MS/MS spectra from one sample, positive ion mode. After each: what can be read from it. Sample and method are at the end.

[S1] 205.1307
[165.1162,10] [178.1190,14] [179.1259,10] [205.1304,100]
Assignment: Composition C10H18N2NaO+; not identified further. A better scan would help confirm this. Retention time: 3.3 min.

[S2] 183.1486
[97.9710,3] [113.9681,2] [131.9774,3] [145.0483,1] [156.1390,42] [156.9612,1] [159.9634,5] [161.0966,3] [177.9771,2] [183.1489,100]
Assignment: Likely formula C10H18N2O ([M+H]+, ion C10H19N2O+). A better scan would help confirm this. (p = 0.90). Retention time: 3.4 min.
Peaks: 156.1390: C9H18NO+ (loss of HCN) | 183.1489: C10H19N2O+ precursor

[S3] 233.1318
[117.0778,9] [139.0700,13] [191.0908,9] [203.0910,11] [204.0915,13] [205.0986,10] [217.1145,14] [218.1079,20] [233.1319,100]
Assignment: Composition C18H17+; not identified further. A better scan would help confirm this. Retention time: 4.2 min.

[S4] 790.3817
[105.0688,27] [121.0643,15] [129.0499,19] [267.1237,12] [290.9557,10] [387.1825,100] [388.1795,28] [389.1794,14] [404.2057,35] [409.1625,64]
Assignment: Ion formula probably C44H56NO12+. Another ion of the same compound would help confirm this. (p = 0.61). Retention time: 4.8 min.
Peaks: 105.0688: C8H9+ | 121.0643: C8H9O+ | 267.1237: C14H19O5+ | 388.1795: C14H30NO11+ | 389.1794: C18H29O9+ | 404.2057: C22H30NO6+ | 409.1625: C24H25O6+

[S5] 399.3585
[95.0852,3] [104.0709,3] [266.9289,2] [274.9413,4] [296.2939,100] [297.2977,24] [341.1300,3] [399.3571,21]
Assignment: [M+H]+ of C23H46N2O3; probably pendecamaine, CCCCCCCCCCCCCCCC(=O)NCCC[N+](C)(C)CC(=O)[O-] or a near isomer. Class: Carboxylic acids and derivatives. (p = 0.79). Retention time: 5.9 min.
Candidates for C23H46N2O3 [M+H]+, with the chance of each: pendecamaine, CCCCCCCCCCCCCCCC(=O)NCCC[N+](C)(C)CC(=O)[O-], p=0.79 | something else, p=0.21
Peaks: 296.2939: C19H38NO+ | 399.3571: C23H47N2O3+ precursor

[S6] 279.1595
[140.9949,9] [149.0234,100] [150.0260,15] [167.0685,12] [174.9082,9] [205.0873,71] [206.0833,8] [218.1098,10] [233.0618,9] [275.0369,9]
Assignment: Likely formula C16H22O4 ([M+H]+, ion C16H23O4+). Class: Benzene and substituted derivatives. A better scan would help confirm this. (p = 0.82). Retention time: 6.3 min.
Candidates for C16H22O4 [M+H]+, with the chance of each: Dibutyl phthalate, CCCCOC(=O)c1ccccc1C(=O)OCCCC, p=0.30 | Diisobutyl phthalate, CC(C)COC(=O)c1ccccc1C(=O)OCC(C)C, p=0.03 | something else, p=0.67
Peaks: 149.0234: C8H5O3+ | 205.0873: C12H13O3+ (loss of C4H10O)

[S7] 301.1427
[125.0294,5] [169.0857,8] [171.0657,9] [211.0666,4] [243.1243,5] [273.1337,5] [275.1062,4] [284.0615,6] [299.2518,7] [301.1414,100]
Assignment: Ion formula probably C16H22NaO4+. A better scan would help confirm this. Retention time: 6.3 min.

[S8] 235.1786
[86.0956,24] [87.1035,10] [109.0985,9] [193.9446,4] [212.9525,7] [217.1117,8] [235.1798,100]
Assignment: Likely formula C14H22N2O ([M+H]+, ion C14H23N2O+). A better scan would help confirm this. (p = 0.84). Retention time: 6.3 min.
Peaks: 86.0956: C5H12N+ | 235.1798: C14H23N2O+ precursor

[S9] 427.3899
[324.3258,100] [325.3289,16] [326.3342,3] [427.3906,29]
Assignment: [M+H]+ of C25H50N2O3; a weak lead is carboxymethyl-dimethyl-[3-(octadecanoylamino)propyl]azanium, CCCCCCCCCCCCCCCCCC(=O)NCCC[N+](C)(C)CC(=O)[O-] or something close to it. (p = 0.69). Retention time: 6.4 min.
Candidates for C25H50N2O3 [M+H]+, with the chance of each: carboxymethyl-dimethyl-[3-(octadecanoylamino)propyl]azanium, CCCCCCCCCCCCCCCCCC(=O)NCCC[N+](C)(C)CC(=O)[O-], p=0.69 | CC(C)CCCCCCCCCCCCCCC(=O)NCCC[N+](C)(C)CC(=O)[O-], p=0.06 | something else, p=0.25
Peaks: 324.3258: C21H42NO+ | 427.3906: C25H51N2O3+ precursor

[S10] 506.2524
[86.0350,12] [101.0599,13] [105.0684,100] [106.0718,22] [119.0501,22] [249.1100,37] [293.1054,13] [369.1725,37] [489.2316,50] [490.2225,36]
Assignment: Composition C30H36NO6+; not identified further. Retention time: 6.9 min.

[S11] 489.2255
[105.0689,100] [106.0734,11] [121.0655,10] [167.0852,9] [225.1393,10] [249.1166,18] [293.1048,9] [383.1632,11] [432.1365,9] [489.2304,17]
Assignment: Ion formula probably C30H33O6+. Another ion of the same compound would help confirm this. (p = 0.89). Retention time: 6.9 min.
Peaks: 105.0689: C8H9+ | 121.0655: C8H9O+ | 167.0852: C13H11+ | 383.1632: C26H23O3+ | 489.2304: C30H33O6+ precursor

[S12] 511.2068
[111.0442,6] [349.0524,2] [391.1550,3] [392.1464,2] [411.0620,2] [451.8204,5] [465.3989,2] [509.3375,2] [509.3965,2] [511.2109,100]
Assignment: Composition C30H32NaO6+; not identified further. Another ion of the same compound would help confirm this. Retention time: 6.9 min.

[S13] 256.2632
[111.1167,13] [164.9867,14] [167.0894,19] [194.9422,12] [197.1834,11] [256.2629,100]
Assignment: Ion formula probably C16H34NO+. Retention time: 7.1 min.

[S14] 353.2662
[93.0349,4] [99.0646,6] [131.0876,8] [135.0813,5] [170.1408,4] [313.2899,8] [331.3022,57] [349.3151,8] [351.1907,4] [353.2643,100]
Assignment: Composition C19H38NaO4+; not identified further. Another ion of the same compound would help confirm this. Retention time: 7.1 min.

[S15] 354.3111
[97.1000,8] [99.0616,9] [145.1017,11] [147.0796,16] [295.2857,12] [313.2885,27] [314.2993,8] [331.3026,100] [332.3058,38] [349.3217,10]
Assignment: Fragments with one fitting formula: 145.1017 C11H13+, 97.1000 C7H13+. Retention time: 7.3 min.

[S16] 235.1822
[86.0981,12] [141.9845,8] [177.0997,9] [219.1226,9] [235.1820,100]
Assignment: Ion formula probably C14H23N2O+. A better scan would help confirm this. Retention time: 7.5 min.

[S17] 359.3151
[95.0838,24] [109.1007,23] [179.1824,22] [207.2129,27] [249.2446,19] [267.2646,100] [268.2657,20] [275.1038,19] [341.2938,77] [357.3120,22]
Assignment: Ion formula probably C21H43O4+. Some main peaks are unassigned, so the spectrum may be mixed. Retention time: 7.7 min.

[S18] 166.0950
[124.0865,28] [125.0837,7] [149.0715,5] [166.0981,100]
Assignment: Likely formula C8H11N3O ([M+H]+, ion C8H12N3O+). (p = 0.89). Retention time: 7.9 min.
Peaks: 124.0865: C6H10N3+ (loss of C2H2O) | 149.0715: C8H9N2O+ (loss of NH3) | 166.0981: C8H12N3O+ precursor

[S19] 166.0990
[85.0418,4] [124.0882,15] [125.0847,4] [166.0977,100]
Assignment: Likely formula C6H16NO2P ([M+H]+, ion C6H17NO2P+). A better scan would help confirm this. (p = 0.72). Retention time: 8.1 min.

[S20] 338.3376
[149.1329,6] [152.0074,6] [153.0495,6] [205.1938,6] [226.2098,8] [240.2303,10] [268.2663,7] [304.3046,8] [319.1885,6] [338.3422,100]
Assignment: Unknown. Retention time: 8.3 min.

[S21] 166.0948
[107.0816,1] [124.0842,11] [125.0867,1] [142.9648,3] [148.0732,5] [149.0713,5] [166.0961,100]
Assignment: Ion formula probably C6H13N3NaO+. A better scan would help confirm this. Retention time: 8.3 min.

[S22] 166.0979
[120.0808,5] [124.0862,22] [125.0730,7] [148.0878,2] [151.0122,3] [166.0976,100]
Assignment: Ion formula probably C8H12N3O+. (p = 0.75). Retention time: 8.4 min.
Peaks: 124.0862: C6H10N3+ (loss of C2H2O) | 148.0878: C8H10N3+ (loss of H2O) | 166.0976: C8H12N3O+ precursor

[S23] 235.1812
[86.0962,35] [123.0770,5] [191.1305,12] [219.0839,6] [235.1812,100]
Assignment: Likely formula C14H22N2O ([M+H]+, ion C14H23N2O+). (p = 0.81). Retention time: 8.8 min.
Peaks: 86.0962: C5H12N+ | 191.1305: C12H17NO+• | 235.1812: C14H23N2O+ precursor

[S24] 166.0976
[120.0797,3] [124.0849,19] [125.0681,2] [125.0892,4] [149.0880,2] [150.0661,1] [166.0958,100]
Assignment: Ion formula probably C8H12N3O+. A better scan would help confirm this. Retention time: 8.8 min.

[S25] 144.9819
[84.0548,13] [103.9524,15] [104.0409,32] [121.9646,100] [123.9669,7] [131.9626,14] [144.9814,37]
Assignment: Ion formula probably C2H7ClO3P+. A better scan would help confirm this. Some main peaks are unassigned, so the spectrum may be mixed. Retention time: 9.0 min.

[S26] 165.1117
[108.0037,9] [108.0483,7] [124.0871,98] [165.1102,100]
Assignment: Ion formula probably C6H14N4Na+. A better scan would help confirm this. (p = 0.65). Retention time: 9.0 min.
Peaks: 124.0871: C6H10N3+ (loss of H4NNa) | 165.1102: C6H14N4Na+ precursor

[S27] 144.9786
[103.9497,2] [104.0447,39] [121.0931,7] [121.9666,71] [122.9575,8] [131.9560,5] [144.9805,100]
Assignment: Reads as inorganic or metal-containing ion. (p = 0.80). Retention time: 9.1 min.

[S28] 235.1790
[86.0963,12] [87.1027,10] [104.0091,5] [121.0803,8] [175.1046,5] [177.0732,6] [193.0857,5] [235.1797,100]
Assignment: Ion formula probably C14H23N2O+. Retention time: 9.1 min.

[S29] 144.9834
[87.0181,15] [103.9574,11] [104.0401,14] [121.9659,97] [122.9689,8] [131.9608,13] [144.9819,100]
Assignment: Ion formula probably C5H2N2NaS+. A better scan would help confirm this. Some main peaks are unassigned, so the spectrum may be mixed. Retention time: 9.4 min.

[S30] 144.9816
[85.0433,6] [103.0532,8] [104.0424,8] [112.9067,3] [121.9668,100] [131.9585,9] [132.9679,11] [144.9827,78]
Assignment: Ion formula probably C2H7ClO3P+. A better scan would help confirm this. Some main peaks are unassigned, so the spectrum may be mixed. Retention time: 9.9 min.

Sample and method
MS platform: maXis
Run type: blank
Data set: Skin psoriasis molecular cartography study - full data - Subject 1-22
